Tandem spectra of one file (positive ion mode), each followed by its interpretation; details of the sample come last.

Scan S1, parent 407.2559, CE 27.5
DOMINANT (>50%) | 113.0003 [CH6O4P+] 169.0262 [C4H10O5P+]
MINOR (4-15%) | 57.0708 [C4H9+] 95.0861 [C7H11+] 81.0707 [C6H9+] 57.0344 [C3H5O+] 71.0863 [C5H11+] 67.0552 [C5H7+]
TRACE (<4%) | 109.1015 85.1018 119.0859 145.1012 83.0863 93.0707
What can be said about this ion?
C20H40O6P+; most likely C20H39O6P as [M+H]+. No structure assigned. Likely class: Glycerophospholipids.
Structure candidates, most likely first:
0.16 CCCCCCCCCCCCCCCC(=O)OCC1COP(=O)(OC)O1 as [M+H]+ (in silico)
0.09 CCCCCCCCCCCCCCCC(=O)OCC(O)COP(=O)(O)OC as [M+H-H2O]+
0.75 none of these

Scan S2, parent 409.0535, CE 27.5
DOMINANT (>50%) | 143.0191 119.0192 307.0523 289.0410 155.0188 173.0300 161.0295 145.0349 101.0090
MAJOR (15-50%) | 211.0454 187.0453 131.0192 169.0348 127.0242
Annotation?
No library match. No formula scored well.

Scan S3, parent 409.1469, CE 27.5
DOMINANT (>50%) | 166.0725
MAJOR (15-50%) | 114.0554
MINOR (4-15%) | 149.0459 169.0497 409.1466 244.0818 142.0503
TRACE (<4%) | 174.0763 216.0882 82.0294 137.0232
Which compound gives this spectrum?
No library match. Formula candidates: C16H21N6O7+, score 0.75. The first would be C16H20N6O7 as [M+H]+. Assuming C16H21N6O7+: assigned ions: 244.0818 C10H14NO6+, 169.0497 C8H9O4+, 166.0725 C6H8N5O+, 149.0459 C6H5N4O+, 142.0503 C6H8NO3+, 114.0554 C5H8NO2+.

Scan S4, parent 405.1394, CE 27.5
DOMINANT (>50%) | 169.0498 [C8H9O4+] 85.0291 [C4H5O2+]
MAJOR (15-50%) | 141.0548 [C7H9O3+] 109.0289 [C6H5O2+] 97.0290 [C5H5O2+] 69.0344 [C4H5O+] 127.0393 [C6H7O3+] 145.0497 [C6H9O4+]
MINOR (4-15%) | 81.0342 [C5H5O+] 126.0315 [C6H6O3+•] 57.0344 [C3H5O+] 259.1111 99.0447 [C5H7O2+] 61.0293 [C2H5O2+]
What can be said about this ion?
C17H25O11+; most likely C17H24O11 as [M+H]+. No structure assigned.

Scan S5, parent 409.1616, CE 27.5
DOMINANT (>50%) | 409.1605 [precursor]
MAJOR (15-50%) | 262.1105 [C17H14N2O+•] 271.1077 [C15H15N2O3+] 391.1501 [C19H23N2O7+ loss of H2O] 341.1135 [C18H17N2O5+ loss of CH8O3]
MINOR (4-15%) | 261.1070 162.0220 373.1396 [C19H21N2O6+ loss of 2 H2O] 84.0450 [C4H6NO+] 116.0168 263.1152 253.0974 323.1029 [C18H15N2O4+ loss of CH10O4] 163.0256
What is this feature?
Best ion formula, uncertain: C19H25N2O8+.

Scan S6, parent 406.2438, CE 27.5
DOMINANT (>50%) | 259.1115 191.1431 [C13H19O+] 153.0908 [C9H13O2+] 107.0862 [C8H11+] 209.1539 [C13H21O2+]
MAJOR (15-50%) | 111.0808 [C7H11O+] 83.0498 [C5H7O+] 133.1014 [C10H13+] 55.0551 [C4H7+] 81.0707 [C6H9+] 121.1015 [C9H13+] 85.0290 [C4H5O2+] 135.1169 [C10H15+] 83.0861 [C6H11+]
What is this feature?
C19H36NO8+; most likely C19H32O8 as [M+NH4]+. No structure assigned.

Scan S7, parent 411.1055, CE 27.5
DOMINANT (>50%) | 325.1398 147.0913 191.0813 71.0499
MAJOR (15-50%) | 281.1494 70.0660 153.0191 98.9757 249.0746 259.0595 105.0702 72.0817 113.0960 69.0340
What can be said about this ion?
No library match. No formula scored well. By mass alone: 113.0960 C7H13O+, 105.0702 C8H9+, 69.0340 C4H5O+.

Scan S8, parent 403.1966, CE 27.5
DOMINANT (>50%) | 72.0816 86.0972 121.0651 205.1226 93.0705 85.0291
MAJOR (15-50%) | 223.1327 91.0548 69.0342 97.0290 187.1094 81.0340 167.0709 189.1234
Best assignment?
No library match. No formula scored well. Neutral losses: C6H12O6 to 223.1327. By mass alone: 167.0709 C9H11O3+, 121.0651 C8H9O+, 97.0290 C5H5O2+, 93.0705 C7H9+, 91.0548 C7H7+, 81.0340 C5H5O+.

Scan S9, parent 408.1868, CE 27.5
DOMINANT (>50%) | 167.0706 [C9H11O3+]
MAJOR (15-50%) | 211.0967 [C11H15O4+]
MINOR (4-15%) | 229.1071 [C11H17O5+] 85.0290 [C4H5O2+]
TRACE (<4%) | 193.0861 123.0445 149.0599 277.0350 181.0860 153.0184
Best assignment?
Tentatively COc1cc(CC(O)CO)cc(OC)c1OC1OC(CO)C(O)C(O)C1O or a related isomer (C17H26O10, [M+NH4]+).
Structure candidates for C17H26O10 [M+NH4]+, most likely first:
0.52 COc1cc(CC(O)CO)cc(OC)c1OC1OC(CO)C(O)C(O)C1O
0.10 Todatriol glucoside, COc1cc(CC(O)COC2OC(CO)C(O)C(O)C2O)cc(O)c1OC
0.06 COc1cc(CC(O)COC2OC(CO)C(O)C(O)C2O)cc(OC)c1O
0.32 none of these

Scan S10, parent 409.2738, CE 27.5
DOMINANT (>50%) | 105.0704 [C8H9+] 221.1539 [C14H21O2+] 119.0859 [C9H11+] 93.0705 [C7H9+] 409.2734 [precursor]
MAJOR (15-50%) | 95.0497 [C6H7O+] 67.0551 [C5H7+] 91.0548 [C7H7+] 147.1169 [C11H15+] 81.0706 [C6H9+] 165.0913 [C10H13O2+] 145.1014 [C11H13+] 95.0861 [C7H11+] 79.0550 [C6H7+]
Best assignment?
C27H37O3+; most likely C27H36O3 as [M+H]+. No structure assigned.
Structure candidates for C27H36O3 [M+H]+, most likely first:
0.23 Apo-10'-violaxanthal, CC(C=CC=O)=CC=CC=C(C)C=CC=C(C)C=CC12OC1(C)CC(O)CC2(C)C
0.05 CC(C=CC=O)=CC=CC=C(C)C=CC=C(C)C1C=C2C(C)(C)CC(O)CC2(C)O1 (in silico)
0.03 CC(=O)CCCC(C)(C)C(=O)C=CC(C)=CC=CC(C)=CC=CC=C(C)C=CC=O
0.69 none of these

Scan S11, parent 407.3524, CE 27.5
DOMINANT (>50%) | 141.0548 [C7H9O3+]
MAJOR (15-50%) | 67.0551 [C5H7+] 95.0861 [C7H11+] 109.1016 [C8H13+] 81.0707 [C6H9+] 123.0443 [C7H7O2+] 69.0707 [C5H9+] 107.0861 [C8H11+] 119.0860 [C9H11+]
MINOR (4-15%) | 95.0498 [C6H7O+] 121.1016 [C9H13+] 147.1169 [C11H15+] 93.0705 [C7H9+] 133.1014 [C10H13+]
What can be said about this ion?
C26H47O3+; most likely C26H46O3 as [M+H]+. No structure assigned.
Structure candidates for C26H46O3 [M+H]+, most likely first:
0.11 2-heptadecyl-4-hydroxy-2,3,4,6,7,8-hexahydrochromen-5-one, CCCCCCCCCCCCCCCCCC1CC(O)C2=C(CCCC2=O)O1
0.07 CC(C)CCCC(C)CCCC(C)CCCC1(C)CCC2=C(CCC(O)C2=O)O1 (in silico)
0.03 3-henicos-1-enyloxane-2,6-dione, CCCCCCCCCCCCCCCCCCCC=CC1CCC(=O)OC1=O
0.79 none of these

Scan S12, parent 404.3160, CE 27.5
DOMINANT (>50%) | 318.2430 [C20H32NO2+ loss of C5H10O] 70.0660 [C4H8N+] 123.0443 [C7H7O2+] 404.3153 [precursor] 112.1125 [C7H14N+]
MAJOR (15-50%) | 95.0861 [C7H11+] 290.2117 [C18H28NO2+] 67.0551 [C5H7+] 81.0707 [C6H9+] 55.0551 [C4H7+] 140.1434 [C9H18N+] 58.0296 [C2H4NO+]
MINOR (4-15%) | 69.0708 [C5H9+] 58.0661 [C3H8N+]
Identity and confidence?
C25H42NO3+; most likely C25H41NO3 as [M+H]+. No structure assigned.

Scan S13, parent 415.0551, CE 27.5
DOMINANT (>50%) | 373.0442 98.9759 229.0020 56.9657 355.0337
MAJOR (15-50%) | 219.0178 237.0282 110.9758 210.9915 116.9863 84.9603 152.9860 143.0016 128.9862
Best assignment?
Probably not a sample metabolite as such: calcium adduct ion, CaC15H19O11+.

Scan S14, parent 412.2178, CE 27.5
DOMINANT (>50%) | 133.0497 [C5H9O4+] 115.0394 [C5H7O3+] 85.0291 [C4H5O2+] 69.0343 [C4H5O+] 97.0289 [C5H5O2+] 87.0447 [C4H7O2+]
MAJOR (15-50%) | 145.0497 [C6H9O4+] 57.0343 [C3H5O+] 127.0393 [C6H7O3+] 163.0597 [C6H11O5+]
MINOR (4-15%) | 70.0379 150.0764 [C5H12NO4+] 70.0340 55.0552 [C4H7+]
What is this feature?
Tentatively CC(C)=CCCOC1OC(COC2OCC(O)(CO)C2O)C(O)C(O)C1O or a related isomer (C17H30O10, [M+NH4]+). Likely class: Fatty Acyls.

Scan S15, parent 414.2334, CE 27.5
DOMINANT (>50%) | 85.0291 [C4H5O2+] 145.0497 [C6H9O4+]
MAJOR (15-50%) | 97.0291 [C5H5O2+] 73.0292 [C3H5O2+] 127.0391 [C6H7O3+] 69.0343 [C4H5O+] 163.0600 [C6H11O5+] 133.0499 [C5H9O4+]
MINOR (4-15%) | 109.0288 [C6H5O2+] 115.0395 [C5H7O3+] 57.0343 [C3H5O+] 61.0293 [C2H5O2+] 153.0189 [C7H5O4+] 81.0345 [C5H5O+]
Annotation?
Tentatively hexyl 6-O-pentopyranosylhexopyranoside, CCCCCCOC1OC(COC2OCC(O)C(O)C2O)C(O)C(O)C1O or a related isomer (C17H32O10, [M+NH4]+).
Structure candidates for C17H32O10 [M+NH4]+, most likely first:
0.60 hexyl 6-O-pentopyranosylhexopyranoside, CCCCCCOC1OC(COC2OCC(O)C(O)C2O)C(O)C(O)C1O
0.03 1-Hexanol arabinosylglucoside, CCCCCCOC1OC(COC2OC(CO)C(O)C2O)C(O)C(O)C1O
0.37 none of these

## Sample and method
Study organism: Toxicodendron succedaneum
MS platform: Q Exactive
Title: Reference metabolome of Toxicodendron succedaneum, several tissues, redundant spectra removed
